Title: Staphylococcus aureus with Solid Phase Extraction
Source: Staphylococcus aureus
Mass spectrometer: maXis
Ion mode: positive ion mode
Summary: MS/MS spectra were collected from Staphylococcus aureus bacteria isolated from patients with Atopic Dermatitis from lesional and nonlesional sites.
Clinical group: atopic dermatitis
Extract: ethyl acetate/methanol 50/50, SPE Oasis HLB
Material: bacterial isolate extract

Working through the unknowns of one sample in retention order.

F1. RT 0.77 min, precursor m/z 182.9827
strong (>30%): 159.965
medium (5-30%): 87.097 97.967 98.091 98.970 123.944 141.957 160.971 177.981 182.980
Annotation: Reads as inorganic or metal-containing ion. This scan alone may not settle the call. Confidence 0.71.

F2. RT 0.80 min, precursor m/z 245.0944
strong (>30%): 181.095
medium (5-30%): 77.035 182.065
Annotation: C10H17N2O3S+; most likely C10H16N2O3S as [M+H]+. No structure assigned. This scan alone may not settle the call. Confidence 0.79.

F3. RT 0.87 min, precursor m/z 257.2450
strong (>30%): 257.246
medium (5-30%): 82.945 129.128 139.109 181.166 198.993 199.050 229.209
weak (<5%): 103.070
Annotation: Ion formula probably C16H33O2+. This scan alone may not settle the call.

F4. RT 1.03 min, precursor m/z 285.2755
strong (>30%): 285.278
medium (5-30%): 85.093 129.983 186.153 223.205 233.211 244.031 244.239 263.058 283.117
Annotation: Ion formula probably C18H37O2+. This scan alone may not settle the call.

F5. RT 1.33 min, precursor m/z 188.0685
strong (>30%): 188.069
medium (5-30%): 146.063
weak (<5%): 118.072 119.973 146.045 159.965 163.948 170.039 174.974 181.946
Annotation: Ion formula C11H10NO2+; adduct and structure open. This scan alone may not settle the call.

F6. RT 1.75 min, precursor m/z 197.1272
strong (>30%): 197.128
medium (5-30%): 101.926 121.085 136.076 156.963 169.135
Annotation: Ion formula probably C10H17N2O2+. This scan alone may not settle the call.

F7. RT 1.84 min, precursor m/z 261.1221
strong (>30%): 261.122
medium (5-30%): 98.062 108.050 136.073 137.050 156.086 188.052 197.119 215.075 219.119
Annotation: Ion formula probably C14H17N2O3+. This scan alone may not settle the call.

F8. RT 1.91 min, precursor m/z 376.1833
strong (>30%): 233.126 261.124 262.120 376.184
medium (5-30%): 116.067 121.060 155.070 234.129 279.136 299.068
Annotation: Tentatively Pro-Tyr-Pro, O=C(NC(Cc1ccc(O)cc1)C(=O)N1CCCC1C(=O)O)C1CCCN1 or a related isomer (C19H25N3O5, [M+H]+). This scan alone may not settle the call. Confidence 0.68.
Candidates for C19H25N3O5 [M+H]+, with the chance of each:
- Pro-Tyr-Pro, O=C(NC(Cc1ccc(O)cc1)C(=O)N1CCCC1C(=O)O)C1CCCN1: 68%
- other: 32%

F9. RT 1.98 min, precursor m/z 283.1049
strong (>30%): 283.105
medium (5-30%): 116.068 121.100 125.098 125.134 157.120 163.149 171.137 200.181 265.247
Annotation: Ion formula C14H16N2NaO3+; adduct and structure open. This ion alone may not settle the call.

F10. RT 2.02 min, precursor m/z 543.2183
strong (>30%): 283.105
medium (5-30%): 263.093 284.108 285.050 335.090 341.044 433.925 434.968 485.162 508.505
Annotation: Ion formula C28H32N4NaO6+; adduct and structure open. This scan alone may not settle the call. Confidence 0.96.

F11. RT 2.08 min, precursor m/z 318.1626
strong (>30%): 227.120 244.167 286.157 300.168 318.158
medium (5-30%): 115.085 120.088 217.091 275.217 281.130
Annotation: Losses from the precursor: C8H13NO5 to 115.085. By mass alone: 115.085 C5H11N2O+. No confident formula. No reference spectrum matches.

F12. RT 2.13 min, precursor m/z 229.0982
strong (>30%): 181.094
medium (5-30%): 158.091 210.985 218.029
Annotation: Losses from the precursor: CH4S to 181.094. Ion formula C10H17N2O2S+; adduct and structure open. This scan alone may not settle the call. Much of the strong signal is not assigned to this ion.

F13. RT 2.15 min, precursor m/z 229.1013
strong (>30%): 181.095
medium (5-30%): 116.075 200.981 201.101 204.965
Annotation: C10H17N2O2S+; most likely C10H16N2O2S as [M+H]+. No structure assigned. Class: Carboxylic acids and derivatives. This scan alone may not settle the call. Confidence 0.91.
Candidates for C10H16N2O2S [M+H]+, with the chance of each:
- cyclo(methionylpropyl), CSCCC1NC(=O)C2CCCN2C1=O: 42%
- other: 58%

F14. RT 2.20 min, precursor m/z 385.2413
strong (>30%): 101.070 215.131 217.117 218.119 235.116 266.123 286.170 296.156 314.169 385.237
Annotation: By mass alone: 101.070 C4H9N2O+. No confident formula. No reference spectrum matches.

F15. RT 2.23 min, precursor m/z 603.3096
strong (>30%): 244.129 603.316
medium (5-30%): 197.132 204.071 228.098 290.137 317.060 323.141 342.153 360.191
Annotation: Ion formula probably C29H43N6O8+. Confidence 0.56.
Candidates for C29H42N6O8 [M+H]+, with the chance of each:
- CC(C)C(N)C(=O)N1CCCC1C(=O)NC(Cc1ccc(O)cc1)C(=O)N1CCCC1C(=O)NC(CCC(N)=O)C(=O)O: 32%
- other: 68%
